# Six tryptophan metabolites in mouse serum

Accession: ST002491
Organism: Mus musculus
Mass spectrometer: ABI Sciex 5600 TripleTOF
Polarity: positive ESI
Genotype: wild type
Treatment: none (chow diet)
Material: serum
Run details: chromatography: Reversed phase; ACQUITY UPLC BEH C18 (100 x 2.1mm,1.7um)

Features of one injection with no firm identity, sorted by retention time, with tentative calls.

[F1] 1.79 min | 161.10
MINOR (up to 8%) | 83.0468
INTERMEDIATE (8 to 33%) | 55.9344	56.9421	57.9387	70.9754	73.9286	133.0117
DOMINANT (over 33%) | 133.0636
Reads as inorganic or metal-containing ion. A better scan would help confirm this. Confidence 0.78.

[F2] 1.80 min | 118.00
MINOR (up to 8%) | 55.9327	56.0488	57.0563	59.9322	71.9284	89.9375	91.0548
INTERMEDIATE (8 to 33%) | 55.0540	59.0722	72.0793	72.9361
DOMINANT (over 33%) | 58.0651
Reads as inorganic or metal-containing ion. A better scan would help confirm this. Confidence 0.78.

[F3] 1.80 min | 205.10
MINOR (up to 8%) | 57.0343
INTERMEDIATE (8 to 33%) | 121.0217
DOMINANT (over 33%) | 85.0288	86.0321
Reads as inorganic or metal-containing ion. A better scan would help confirm this. Confidence 0.78.

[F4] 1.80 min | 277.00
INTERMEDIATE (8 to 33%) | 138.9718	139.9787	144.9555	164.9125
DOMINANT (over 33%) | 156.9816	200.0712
Reads as inorganic or metal-containing ion. A better scan would help confirm this. Confidence 0.78. The spectrum may be mixed.

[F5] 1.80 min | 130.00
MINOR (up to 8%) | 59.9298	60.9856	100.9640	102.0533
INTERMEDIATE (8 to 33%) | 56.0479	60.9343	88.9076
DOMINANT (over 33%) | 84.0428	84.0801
Reads as inorganic or metal-containing ion. A better scan would help confirm this. Confidence 0.78.

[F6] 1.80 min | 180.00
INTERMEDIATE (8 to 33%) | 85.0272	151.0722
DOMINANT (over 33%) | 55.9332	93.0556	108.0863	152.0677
Reads as inorganic or metal-containing ion. A better scan would help confirm this. Confidence 0.78.

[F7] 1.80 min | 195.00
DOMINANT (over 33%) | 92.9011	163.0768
Reads as inorganic or metal-containing ion. A better scan would help confirm this. Confidence 0.78.

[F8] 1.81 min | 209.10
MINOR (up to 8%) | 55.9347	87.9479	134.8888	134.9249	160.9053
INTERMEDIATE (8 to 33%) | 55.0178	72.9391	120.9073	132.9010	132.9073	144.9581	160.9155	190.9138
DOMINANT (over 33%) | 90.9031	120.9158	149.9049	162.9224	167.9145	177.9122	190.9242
Reads as inorganic or metal-containing ion. A better scan would help confirm this. Confidence 0.78. The spectrum may be mixed.

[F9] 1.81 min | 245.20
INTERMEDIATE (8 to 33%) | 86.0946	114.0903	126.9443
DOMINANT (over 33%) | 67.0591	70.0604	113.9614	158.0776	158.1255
Reads as inorganic or metal-containing ion. A better scan would help confirm this. Confidence 0.78.

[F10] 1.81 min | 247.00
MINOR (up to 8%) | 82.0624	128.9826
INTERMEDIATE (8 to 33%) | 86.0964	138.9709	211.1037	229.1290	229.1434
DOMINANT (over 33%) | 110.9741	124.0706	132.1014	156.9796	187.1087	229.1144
Reads as inorganic or metal-containing ion. A better scan would help confirm this. Confidence 0.78.

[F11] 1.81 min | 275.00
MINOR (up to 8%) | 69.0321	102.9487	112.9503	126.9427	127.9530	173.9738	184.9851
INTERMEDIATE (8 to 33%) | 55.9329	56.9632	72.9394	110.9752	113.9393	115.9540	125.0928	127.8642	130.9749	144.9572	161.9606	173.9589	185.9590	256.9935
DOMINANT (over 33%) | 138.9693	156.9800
Reads as inorganic or metal-containing ion. Confidence 0.80.

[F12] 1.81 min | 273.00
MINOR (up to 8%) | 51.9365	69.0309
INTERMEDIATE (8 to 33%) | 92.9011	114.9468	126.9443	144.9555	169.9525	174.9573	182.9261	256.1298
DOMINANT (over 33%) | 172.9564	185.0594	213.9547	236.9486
Reads as inorganic or metal-containing ion. A better scan would help confirm this. Confidence 0.78.

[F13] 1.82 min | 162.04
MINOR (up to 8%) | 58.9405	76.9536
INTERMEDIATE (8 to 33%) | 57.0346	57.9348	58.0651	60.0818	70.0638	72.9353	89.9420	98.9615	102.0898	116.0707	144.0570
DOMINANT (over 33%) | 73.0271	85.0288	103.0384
Fragments with one fitting formula: 85.0288 C4H5O2+, 58.0651 C3H8N+. Possible markers: 85.0288 (the acylcarnitine marker). No confident formula. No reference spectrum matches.

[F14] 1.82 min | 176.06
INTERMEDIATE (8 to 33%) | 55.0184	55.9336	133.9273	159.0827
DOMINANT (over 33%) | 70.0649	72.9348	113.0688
Reads as inorganic or metal-containing ion. A better scan would help confirm this. Confidence 0.78.

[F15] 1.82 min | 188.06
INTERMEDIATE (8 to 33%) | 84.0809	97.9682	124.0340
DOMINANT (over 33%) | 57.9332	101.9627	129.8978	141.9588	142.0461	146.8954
Reads as inorganic or metal-containing ion. A better scan would help confirm this. Confidence 0.78.
